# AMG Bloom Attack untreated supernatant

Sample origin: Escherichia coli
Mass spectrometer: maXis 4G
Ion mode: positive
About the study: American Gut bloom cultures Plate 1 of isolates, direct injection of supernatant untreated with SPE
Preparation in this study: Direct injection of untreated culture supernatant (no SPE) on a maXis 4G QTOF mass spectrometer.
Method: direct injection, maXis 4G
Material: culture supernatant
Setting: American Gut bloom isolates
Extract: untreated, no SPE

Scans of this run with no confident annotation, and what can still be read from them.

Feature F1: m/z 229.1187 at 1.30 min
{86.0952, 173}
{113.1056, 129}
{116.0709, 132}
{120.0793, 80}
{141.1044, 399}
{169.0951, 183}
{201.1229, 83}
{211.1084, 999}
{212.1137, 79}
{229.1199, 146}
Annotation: Mass differences fit H2O to 211.1084. Likely formula C10H16N2O4 ([M+H]+, ion C10H17N2O4+). Likely class: Carboxylic acids and derivatives. A better scan would help confirm this. Estimated probability 0.93.
Ranked candidates for C10H16N2O4 [M+H]+: CC(C)CC1NC(=O)C(CC(=O)O)NC1=O (0.21); not listed (0.79)

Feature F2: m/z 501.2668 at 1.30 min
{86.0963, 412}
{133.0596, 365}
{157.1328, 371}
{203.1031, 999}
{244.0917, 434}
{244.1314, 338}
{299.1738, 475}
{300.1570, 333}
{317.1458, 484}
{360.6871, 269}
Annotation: Best ion formula, uncertain: C21H37N6O8+. Estimated probability 0.51.

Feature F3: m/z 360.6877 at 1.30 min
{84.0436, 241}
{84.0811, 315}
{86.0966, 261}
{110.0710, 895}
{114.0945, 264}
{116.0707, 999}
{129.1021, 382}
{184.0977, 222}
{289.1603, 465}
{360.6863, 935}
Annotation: Low-mass fragments fit 116.0707 C5H10NO2+, 86.0966 C5H12N+, 84.0811 C5H10N+, 84.0436 C4H6NO+. No formula scored well. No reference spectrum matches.

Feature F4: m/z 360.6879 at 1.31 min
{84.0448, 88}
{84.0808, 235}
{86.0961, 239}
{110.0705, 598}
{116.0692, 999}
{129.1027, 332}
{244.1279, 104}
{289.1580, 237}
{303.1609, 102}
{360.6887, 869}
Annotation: Low-mass fragments fit 129.1027 C6H13N2O+, 110.0705 C5H8N3+, 86.0961 C5H12N+, 84.0808 C5H10N+, 84.0448 C4H6NO+. No formula scored well. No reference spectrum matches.

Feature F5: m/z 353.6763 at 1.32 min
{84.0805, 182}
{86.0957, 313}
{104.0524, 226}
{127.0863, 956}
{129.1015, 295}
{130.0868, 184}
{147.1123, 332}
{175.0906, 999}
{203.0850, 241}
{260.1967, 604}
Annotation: Low-mass fragments fit 147.1123 C6H15N2O2+, 130.0868 C6H12NO2+, 86.0957 C5H12N+, 84.0805 C5H10N+. No formula scored well. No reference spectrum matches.

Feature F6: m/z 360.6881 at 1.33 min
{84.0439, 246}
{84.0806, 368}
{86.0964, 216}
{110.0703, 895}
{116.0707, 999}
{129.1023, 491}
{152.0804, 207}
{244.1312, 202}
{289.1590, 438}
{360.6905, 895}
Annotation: Low-mass fragments fit 116.0707 C5H10NO2+, 110.0703 C5H8N3+, 86.0964 C5H12N+, 84.0806 C5H10N+, 84.0439 C4H6NO+. No formula scored well. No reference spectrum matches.

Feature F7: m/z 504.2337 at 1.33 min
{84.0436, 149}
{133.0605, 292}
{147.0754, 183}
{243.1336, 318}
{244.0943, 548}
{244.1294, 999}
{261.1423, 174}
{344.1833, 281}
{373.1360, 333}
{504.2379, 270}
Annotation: Likely formula C20H33N5O10 ([M+H]+, ion C20H34N5O10+). A better scan would help confirm this. Estimated probability 0.92.

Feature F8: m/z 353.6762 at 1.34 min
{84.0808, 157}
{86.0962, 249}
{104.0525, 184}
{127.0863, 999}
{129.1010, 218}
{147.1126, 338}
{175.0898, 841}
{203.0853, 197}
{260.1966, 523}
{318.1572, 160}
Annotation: Low-mass fragments fit 147.1126 C6H15N2O2+, 86.0962 C5H12N+, 84.0808 C5H10N+. No formula scored well. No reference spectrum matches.
